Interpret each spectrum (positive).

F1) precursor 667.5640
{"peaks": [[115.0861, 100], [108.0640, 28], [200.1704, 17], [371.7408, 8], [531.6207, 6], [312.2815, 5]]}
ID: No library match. Formula: undetermined. By mass alone: 115.0861 C5H11N2O+, 108.0640 C3H10NO3+. RT 1993 s.

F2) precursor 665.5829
{"peaks": [[69.0347, 100, "C4H5O+"], [70.0652, 96, "C4H8N+"], [71.0790, 20], [116.0748, 10], [331.3412, 6]]}
ID: Tentative composition C40H77N2O5+. (p = 0.54). RT 1907 s.

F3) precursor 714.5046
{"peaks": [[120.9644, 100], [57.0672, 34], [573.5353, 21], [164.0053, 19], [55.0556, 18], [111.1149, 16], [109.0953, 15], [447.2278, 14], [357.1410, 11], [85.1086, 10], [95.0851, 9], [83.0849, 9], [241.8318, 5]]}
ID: Tentative composition C37H74NNaO8P+. Some main peaks are unassigned, so the spectrum may be mixed. RT 2041 s.

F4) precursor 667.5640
{"peaks": [[115.0863, 100, "C5H11N2O+"], [70.0647, 55, "C4H8N+"], [133.0958, 26, "C5H13N2O2+"], [116.0748, 19], [135.1149, 16, "C10H15+"], [100.0661, 13], [369.4263, 10], [667.5684, 9, "precursor"], [83.0872, 8, "C6H11+"], [352.2833, 8, "C21H38NO3+"], [71.0635, 8], [351.2983, 5, "C21H39N2O2+"], [99.1144, 5], [333.3051, 5]]}
ID: Ion C39H75N2O6+, likely [M+H]+ of C39H74N2O6; structure open. Likely class: Carboxylic acids and derivatives. (p = 0.82). RT 1737 s.
Chance of each structure for C39H74N2O6 [M+H]+: 0.11 CCCCCCC=CCCCCCCCC(O)CC(=O)OC(CCCCCCCCCCCCC)CC(=O)NC(CCCN)C(=O)O (in silico); 0.89 not listed

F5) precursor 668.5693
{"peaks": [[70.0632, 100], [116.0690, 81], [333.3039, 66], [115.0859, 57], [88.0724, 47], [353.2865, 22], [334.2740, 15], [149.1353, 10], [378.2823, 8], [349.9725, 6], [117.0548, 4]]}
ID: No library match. Formula: undetermined. By mass alone: 116.0690 C5H10NO2+, 115.0859 C5H11N2O+, 70.0632 C4H8N+. Often a marker: 70.0632 (proline immonium); isomers are possible. RT 1854 s.

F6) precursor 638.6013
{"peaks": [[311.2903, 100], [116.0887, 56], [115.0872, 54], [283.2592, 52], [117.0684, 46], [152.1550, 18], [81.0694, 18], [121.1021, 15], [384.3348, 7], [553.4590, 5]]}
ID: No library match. Formula: undetermined. By mass alone: 121.1021 C9H13+, 115.0872 C5H11N2O+. RT 1778 s.

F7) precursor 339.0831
{"peaks": [[160.0432, 100, "C6H10NO2S+ loss of C9H9NOS"], [190.0316, 38, "C10H8NOS+ loss of C5H11NO2S"], [142.0634, 17, "C10H8N+ loss of C5H11NO3S2"], [114.0298, 17], [125.1320, 14], [100.0751, 12, "C5H10NO+"], [220.0387, 10], [76.9510, 6, "CHS2+"], [176.0613, 5], [186.0602, 4, "C8H12NO2S+ loss of C7H7NOS"], [69.0720, 2], [180.0466, 2], [71.0800, 2]]}
ID: Tentatively Pyochelin Methyl Ester, COC(=O)C1CSC(C2CSC(c3ccccc3O)=N2)N1C or a related isomer (C15H18N2O3S2, [M+H]+). A better scan would help confirm this. (p = 0.66). RT 1712 s.
Chance of each structure for C15H18N2O3S2 [M+H]+: 0.21 Pyochelin Methyl Ester, COC(=O)C1CSC(C2CSC(c3ccccc3O)=N2)N1C; 0.14 Thiazostatin B, CN1C(C2CSC(c3ccccc3O)=N2)SCC1(C)C(=O)O; 0.65 not listed

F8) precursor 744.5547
{"peaks": [[95.0845, 100, "C7H11+"], [121.1013, 69, "C9H13+"], [81.0703, 61, "C6H9+"], [603.5227, 44], [57.0679, 36, "C4H9+"], [69.0673, 29], [605.3173, 25], [207.0726, 24], [325.2679, 20], [109.0992, 20, "C8H13+"], [98.9753, 8]]}
ID: Probably PA 38:3, C41H75O8P, as [M+NH4]+. (p = 0.75). RT 1673 s.

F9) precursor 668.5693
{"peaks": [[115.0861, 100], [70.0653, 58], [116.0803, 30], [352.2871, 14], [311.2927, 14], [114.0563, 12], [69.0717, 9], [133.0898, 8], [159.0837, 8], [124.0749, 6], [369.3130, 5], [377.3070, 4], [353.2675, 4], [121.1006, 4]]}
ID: Ion C39H75N2O6+, likely [M+H]+ of C39H74N2O6; structure open. Likely class: Carboxylic acids and derivatives. The selected precursor is its M+1 isotope peak. (p = 0.76). RT 1762 s.

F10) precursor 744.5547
{"peaks": [[93.0714, 100, "C7H9+"], [69.0706, 88, "C5H9+"], [97.1037, 80], [83.0865, 64, "C6H11+"], [57.0671, 60], [353.3079, 55], [71.0850, 43, "C5H11+"], [294.2697, 38], [233.2215, 32], [81.0727, 32], [115.1085, 29], [322.2974, 28], [111.1162, 27, "C8H15+"], [99.0797, 27, "C6H11O+"]]}
ID: Probably PE 36:2, C41H78NO8P, as [M+H]+. (p = 0.74). RT 1739 s.

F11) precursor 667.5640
{"peaks": [[115.0853, 100, "C5H11N2O+"], [116.0689, 21, "C5H10NO2+"], [352.2881, 12], [70.0627, 7], [305.2834, 6, "C21H37O+"], [57.0704, 4, "C4H9+"], [98.0555, 4], [83.0867, 4, "C6H11+"], [71.0414, 4], [109.0999, 4], [55.0502, 3], [133.0868, 3], [67.0554, 2]]}
ID: Tentative composition C39H75N2O6+. Likely class: Carboxylic acids and derivatives. (p = 0.88). RT 1776 s.

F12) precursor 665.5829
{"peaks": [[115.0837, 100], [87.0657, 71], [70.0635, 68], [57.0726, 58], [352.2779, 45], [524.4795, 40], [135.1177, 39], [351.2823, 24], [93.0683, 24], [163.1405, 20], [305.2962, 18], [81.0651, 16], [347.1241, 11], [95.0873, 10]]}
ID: Ion formula C40H77N2O5+; adduct and structure open. A better scan would help confirm this. RT 1783 s.

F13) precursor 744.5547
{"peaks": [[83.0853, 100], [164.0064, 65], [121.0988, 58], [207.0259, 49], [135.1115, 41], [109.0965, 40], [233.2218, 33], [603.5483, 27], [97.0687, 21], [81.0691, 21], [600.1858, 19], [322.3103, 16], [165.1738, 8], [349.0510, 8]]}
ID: Probably PE 36:2, C41H78NO8P, as [M+H]+. RT 1767 s.

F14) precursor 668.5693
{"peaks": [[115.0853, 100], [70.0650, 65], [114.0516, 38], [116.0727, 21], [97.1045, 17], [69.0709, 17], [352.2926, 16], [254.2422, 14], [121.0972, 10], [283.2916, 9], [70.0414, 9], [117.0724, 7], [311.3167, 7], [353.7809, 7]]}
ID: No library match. Formula: undetermined. By mass alone: 115.0853 C5H11N2O+, 70.0650 C4H8N+, 69.0709 C5H9+. Often a marker: 70.0650 (proline immonium); isomers are possible. RT 1814 s.

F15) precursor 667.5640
{"peaks": [[70.0650, 100, "C4H8N+"], [116.0700, 67, "C5H10NO2+"], [115.0855, 56, "C5H11N2O+"], [111.0766, 37], [311.2932, 19, "C20H39O2+"], [309.3787, 16], [114.0490, 16], [159.0740, 15], [359.2956, 15, "C24H39O2+"], [351.3112, 9], [221.1610, 7], [351.3696, 7, "C23H47N2+"], [142.0441, 4], [224.8104, 2]]}
ID: Ion C39H75N2O6+, likely [M+H]+ of C39H74N2O6; structure open. Likely class: Carboxylic acids and derivatives. A better scan would help confirm this. (p = 0.79). RT 1810 s.

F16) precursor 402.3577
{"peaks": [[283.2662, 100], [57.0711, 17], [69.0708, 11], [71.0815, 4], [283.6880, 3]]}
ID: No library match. Formula: undetermined. By mass alone: 69.0708 C5H9+, 57.0711 C4H9+. RT 1746 s.

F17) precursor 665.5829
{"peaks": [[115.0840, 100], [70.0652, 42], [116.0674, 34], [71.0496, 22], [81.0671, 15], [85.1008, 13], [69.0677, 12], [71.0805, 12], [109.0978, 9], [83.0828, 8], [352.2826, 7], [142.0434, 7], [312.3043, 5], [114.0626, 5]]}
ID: Ion C40H77N2O5+, likely [M+H]+ of C40H76N2O5; structure open. RT 2023 s.

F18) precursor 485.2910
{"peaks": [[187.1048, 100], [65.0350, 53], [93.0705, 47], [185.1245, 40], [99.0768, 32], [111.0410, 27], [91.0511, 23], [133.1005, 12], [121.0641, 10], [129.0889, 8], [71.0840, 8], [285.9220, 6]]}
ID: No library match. Formula: undetermined. By mass alone: 93.0705 C7H9+, 71.0840 C5H11+. RT 1675 s.

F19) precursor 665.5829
{"peaks": [[115.0861, 100, "C5H11N2O+"], [70.0664, 41, "C4H8N+"], [116.0688, 31, "C5H10NO2+"], [55.0532, 26, "C4H7+"], [95.0857, 23, "C7H11+"], [83.0850, 21, "C6H11+"], [236.2345, 12, "C16H30N+"], [352.2839, 12, "C21H38NO3+"], [57.0704, 11, "C4H9+"], [156.0119, 11], [373.3141, 8], [74.0215, 8], [158.0774, 7], [67.0529, 7, "C5H7+"]]}
ID: Tentatively CCCCCCCCC=CCCCCCCCCCCCC(=O)OC(CCCCCC)CCCCCC(=O)NC(CCCN)C(=O)O or a related isomer (C40H76N2O5, [M+H]+). (p = 0.51). RT 1729 s.
Chance of each structure for C40H76N2O5 [M+H]+: 0.17 CCCCCCCCC=CCCCC(CCCCCCCC(=O)NC(CCCN)C(=O)O)OC(=O)CCCCCCCCCCCC; 0.10 CCCCCCCCC=CCCCCCCCCCCCC(=O)OC(CCCCCC)CCCCCC(=O)NC(CCCN)C(=O)O; 0.09 CCCCCCCCCC=CCCCCCCCCCC(=O)OC(CCCCCC)CCCCCCC(=O)NC(CCCN)C(=O)O; 0.05 CCCCCCCCCC=CCCCCCCCC(=O)OC(CCCCCCCC)CCCCCCC(=O)NC(CCCN)C(=O)O; 0.05 CCCCCCCCC=CCCCCCCCCCC(=O)OC(CCCCCCC)CCCCCCC(=O)NC(CCCN)C(=O)O; 0.54 not listed

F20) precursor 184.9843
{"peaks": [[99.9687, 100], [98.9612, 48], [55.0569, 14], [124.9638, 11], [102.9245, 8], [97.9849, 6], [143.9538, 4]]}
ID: Reads as inorganic or metal-containing ion. (p = 0.80). RT 2062 s.

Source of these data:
Sample origin: Streptomyces sp.
Mass spectrometer: 6530A Q-TOF LC/MS
Study design: Extracts of environmental Streptomyces and Nocardia actinobacterial isolates from Mexico were profiled by LC-MS/MS for natural products discovery. The design is a survey of isolates without treatment groups.
Strain: KL109B
Latitude and longitude as deposited: 18.06 N, 89.48 W
Data set: Mexican Actinobacterial Isolates
MassIVE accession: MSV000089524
